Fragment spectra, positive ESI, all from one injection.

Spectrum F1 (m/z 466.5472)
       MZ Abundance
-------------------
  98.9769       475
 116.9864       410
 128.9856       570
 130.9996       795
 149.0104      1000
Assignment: Likely inorganic or metal-containing ion. This scan alone may not settle the call. tR 0.1 min.

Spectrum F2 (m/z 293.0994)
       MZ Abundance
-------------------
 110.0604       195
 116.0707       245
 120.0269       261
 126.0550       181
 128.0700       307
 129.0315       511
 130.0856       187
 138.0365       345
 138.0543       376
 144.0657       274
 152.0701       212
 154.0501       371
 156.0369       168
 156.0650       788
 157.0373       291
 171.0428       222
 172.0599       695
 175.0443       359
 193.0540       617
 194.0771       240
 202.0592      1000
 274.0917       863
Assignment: Fragments with one fitting formula: 154.0501 C7H8NO3+, 144.0657 C6H10NO3+, 126.0550 C6H8NO2+, 116.0707 C5H10NO2+, 110.0604 C6H8NO+. tR 0.3 min.

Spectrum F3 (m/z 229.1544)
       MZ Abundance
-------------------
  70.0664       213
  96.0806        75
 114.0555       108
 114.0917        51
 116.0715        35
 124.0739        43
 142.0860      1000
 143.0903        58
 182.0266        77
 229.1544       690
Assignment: [M]+ of C11H21N2O3; best candidate, uncertain: Tmap, CC(C(=O)N1CCCC1C(=O)[O-])[N+](C)(C)C. tR 0.4 min.
Structure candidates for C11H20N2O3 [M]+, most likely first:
  65% Tmap, CC(C(=O)N1CCCC1C(=O)[O-])[N+](C)(C)C
  35% not listed
Assigned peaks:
  96.0806 = C6H10N+ (C5H11NO3 lost)
  114.0555 = C5H8NO2+ (C6H13NO lost)
  114.0917 = C6H12NO+ (C5H9NO2 lost)
  142.0860 = C7H12NO2+ (C4H9NO lost)
  229.1544 = C11H21N2O3+ (precursor)

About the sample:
Sample origin: Malus domestica
Mass spectrometer: maXis
Preparation in this study: Methanol-water or ethanol-water extraction with internal standards (sulfa drugs); C18 reversed-phase UHPLC, Bruker maXis Impact QTOF, positive electrospray, LC-MS/MS.
Extract: methanol-water (4:1)
Strain: Ribston Pippin
Method: maXis Impact, C18, positive
Material: apple cider
Accession: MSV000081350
